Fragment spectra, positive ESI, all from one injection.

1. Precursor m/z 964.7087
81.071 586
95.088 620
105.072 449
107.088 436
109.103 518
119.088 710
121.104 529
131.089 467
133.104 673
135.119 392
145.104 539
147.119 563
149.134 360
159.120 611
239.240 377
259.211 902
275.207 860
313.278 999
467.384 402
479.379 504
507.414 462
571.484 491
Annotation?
Low-mass fragments fit 109.103 C8H13+, 81.071 C6H9+. tR 17.7 min.

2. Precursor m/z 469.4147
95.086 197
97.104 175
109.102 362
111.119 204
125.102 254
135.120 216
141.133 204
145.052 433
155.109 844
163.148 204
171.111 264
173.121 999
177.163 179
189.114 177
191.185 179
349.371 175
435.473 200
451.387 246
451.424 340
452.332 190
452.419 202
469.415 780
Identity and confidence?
Tentative composition C31H53N2O+. Another ion of the same compound would help confirm this. Much of the strong signal is not assigned to this ion. tR 17.7 min.

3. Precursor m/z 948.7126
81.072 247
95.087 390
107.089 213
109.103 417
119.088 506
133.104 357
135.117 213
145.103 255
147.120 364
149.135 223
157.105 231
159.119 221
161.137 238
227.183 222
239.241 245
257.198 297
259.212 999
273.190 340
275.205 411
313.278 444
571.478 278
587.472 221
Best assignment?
Low-mass fragments fit 95.087 C7H11+. tR 17.8 min.

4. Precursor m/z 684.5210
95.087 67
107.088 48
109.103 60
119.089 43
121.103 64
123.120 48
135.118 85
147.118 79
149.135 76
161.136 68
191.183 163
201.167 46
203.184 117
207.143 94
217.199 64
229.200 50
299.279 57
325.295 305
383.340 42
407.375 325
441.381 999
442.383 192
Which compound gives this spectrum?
Tentative composition C42H70NO6+. Estimated probability 0.82. tR 17.8 min.

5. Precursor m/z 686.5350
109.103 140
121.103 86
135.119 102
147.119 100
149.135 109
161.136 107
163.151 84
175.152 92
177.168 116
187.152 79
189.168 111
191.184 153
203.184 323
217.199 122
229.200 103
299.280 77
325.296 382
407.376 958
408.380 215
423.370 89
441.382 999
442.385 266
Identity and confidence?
Tentative composition C35H76NO11+. This spectrum alone may not be enough to confirm it. tR 17.8 min.

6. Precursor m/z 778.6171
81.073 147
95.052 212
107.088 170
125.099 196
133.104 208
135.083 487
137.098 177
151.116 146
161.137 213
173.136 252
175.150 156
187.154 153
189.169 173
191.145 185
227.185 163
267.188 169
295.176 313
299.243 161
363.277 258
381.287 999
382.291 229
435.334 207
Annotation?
Tentative composition C46H84NO8+. A better scan would help confirm this. Much of the strong signal is not assigned to this ion. tR 17.8 min.

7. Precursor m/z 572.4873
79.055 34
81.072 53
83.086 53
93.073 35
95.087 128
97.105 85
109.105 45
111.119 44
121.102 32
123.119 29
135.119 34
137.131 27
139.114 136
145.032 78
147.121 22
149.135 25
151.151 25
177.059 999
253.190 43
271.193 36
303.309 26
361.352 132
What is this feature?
Tentative composition C33H66NO6+. A better scan would help confirm this. tR 17.9 min.

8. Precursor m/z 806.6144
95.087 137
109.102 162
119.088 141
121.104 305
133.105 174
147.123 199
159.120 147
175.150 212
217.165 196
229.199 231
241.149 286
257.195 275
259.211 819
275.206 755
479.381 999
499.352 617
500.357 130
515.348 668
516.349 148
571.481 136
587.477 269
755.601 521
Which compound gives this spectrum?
Low-mass fragments fit 109.102 C8H13+, 95.087 C7H11+. tR 17.9 min.

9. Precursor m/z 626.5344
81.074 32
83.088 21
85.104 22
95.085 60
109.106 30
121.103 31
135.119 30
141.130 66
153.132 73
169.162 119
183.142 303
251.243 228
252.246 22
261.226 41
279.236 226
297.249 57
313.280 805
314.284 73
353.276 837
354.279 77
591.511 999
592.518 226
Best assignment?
Tentative composition C37H72NO6+. A better scan would help confirm this. Much of the strong signal is not assigned to this ion. tR 17.9 min.

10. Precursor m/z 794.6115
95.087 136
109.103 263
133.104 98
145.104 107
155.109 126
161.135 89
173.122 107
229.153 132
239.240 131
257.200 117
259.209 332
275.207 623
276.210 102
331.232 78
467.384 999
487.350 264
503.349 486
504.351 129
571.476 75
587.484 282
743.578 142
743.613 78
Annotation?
Low-mass fragments fit 109.103 C8H13+, 95.087 C7H11+. tR 17.9 min.

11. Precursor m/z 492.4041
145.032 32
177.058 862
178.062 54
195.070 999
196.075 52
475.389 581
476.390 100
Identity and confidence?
The ion is C30H54NO4+. tR 17.9 min.

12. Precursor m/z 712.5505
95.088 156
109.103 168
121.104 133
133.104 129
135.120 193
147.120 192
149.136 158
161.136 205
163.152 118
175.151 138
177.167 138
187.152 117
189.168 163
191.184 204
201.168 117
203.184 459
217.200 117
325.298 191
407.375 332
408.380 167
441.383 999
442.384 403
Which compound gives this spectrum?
Tentative composition C44H74NO6+. A better scan would help confirm this. Much of the strong signal is not assigned to this ion. tR 18.0 min.

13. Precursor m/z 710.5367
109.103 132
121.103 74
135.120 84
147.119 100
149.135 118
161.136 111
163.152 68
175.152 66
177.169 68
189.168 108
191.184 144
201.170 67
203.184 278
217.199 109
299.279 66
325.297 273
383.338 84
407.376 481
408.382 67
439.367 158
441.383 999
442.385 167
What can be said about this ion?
Tentative composition C44H72NO6+. A better scan would help confirm this. Estimated probability 0.74. tR 18.0 min.

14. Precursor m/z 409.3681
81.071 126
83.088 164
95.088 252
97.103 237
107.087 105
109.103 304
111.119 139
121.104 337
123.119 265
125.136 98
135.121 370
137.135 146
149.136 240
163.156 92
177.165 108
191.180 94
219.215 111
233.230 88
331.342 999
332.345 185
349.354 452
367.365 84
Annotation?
Low-mass fragments fit 107.087 C8H11+, 97.103 C7H13+, 81.071 C6H9+. tR 18.1 min.

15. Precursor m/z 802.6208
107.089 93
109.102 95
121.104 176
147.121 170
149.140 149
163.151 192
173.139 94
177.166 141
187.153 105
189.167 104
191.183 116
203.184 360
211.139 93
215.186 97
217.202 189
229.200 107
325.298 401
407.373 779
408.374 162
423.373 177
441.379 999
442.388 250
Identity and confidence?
Tentative composition C48H84NO8+. Estimated probability 0.56. tR 18.1 min.
Peak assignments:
  109.102 = C8H13+
  442.388 = C26H52NO4+

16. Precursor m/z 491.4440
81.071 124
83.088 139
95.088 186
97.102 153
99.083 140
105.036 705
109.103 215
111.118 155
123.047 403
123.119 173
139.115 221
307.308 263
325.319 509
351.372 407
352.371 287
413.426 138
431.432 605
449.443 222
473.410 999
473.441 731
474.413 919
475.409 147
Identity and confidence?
Tentative composition C32H59O3+. Another ion of the same compound would help confirm this. Much of the strong signal is not assigned to this ion. tR 18.1 min.

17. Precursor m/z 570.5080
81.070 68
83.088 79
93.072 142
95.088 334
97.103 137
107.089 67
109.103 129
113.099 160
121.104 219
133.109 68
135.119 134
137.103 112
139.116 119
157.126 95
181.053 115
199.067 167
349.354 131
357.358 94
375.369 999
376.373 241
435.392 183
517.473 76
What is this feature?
Tentative composition C34H68NO5+. tR 18.1 min.

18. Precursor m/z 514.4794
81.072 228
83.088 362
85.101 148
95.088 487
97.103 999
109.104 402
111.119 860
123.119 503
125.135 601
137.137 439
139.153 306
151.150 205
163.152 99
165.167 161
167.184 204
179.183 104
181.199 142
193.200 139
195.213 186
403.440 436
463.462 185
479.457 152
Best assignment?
Tentative composition C31H64NO4+. Much of the strong signal is not assigned to this ion. tR 18.2 min.

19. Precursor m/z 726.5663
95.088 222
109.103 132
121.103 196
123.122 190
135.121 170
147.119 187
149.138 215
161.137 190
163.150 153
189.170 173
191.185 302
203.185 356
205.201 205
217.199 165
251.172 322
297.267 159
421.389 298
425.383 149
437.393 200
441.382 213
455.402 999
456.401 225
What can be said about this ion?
Unknown. tR 18.2 min.

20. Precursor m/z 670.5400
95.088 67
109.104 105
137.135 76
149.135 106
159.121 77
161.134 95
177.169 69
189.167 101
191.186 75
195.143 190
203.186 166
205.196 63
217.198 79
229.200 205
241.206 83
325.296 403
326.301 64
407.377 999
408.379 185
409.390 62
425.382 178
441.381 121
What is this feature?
Tentative composition C40H73NNaO5+. Another ion of the same compound would help confirm this. Estimated probability 0.80. tR 18.2 min.
Peak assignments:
  205.196 = C15H25+

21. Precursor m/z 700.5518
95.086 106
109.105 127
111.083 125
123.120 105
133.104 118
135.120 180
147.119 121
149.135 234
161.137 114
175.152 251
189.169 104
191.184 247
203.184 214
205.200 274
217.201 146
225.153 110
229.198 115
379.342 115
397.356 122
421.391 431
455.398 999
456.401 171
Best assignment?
Tentative composition C43H74NO6+. Much of the strong signal is not assigned to this ion. tR 18.2 min.

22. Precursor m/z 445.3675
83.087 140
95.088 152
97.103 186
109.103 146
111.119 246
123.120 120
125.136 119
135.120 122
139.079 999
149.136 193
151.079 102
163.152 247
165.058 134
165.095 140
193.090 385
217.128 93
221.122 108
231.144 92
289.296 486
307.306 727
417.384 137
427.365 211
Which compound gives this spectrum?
Tentative composition C29H49O3+. A better scan would help confirm this. Much of the strong signal is not assigned to this ion. tR 18.2 min.

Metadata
Source given for the study: eudicotyledons
Instrument: Maxis II q-TOF
Preparation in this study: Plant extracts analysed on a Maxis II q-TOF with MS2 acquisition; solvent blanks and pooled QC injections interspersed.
Data set: Various plant parts
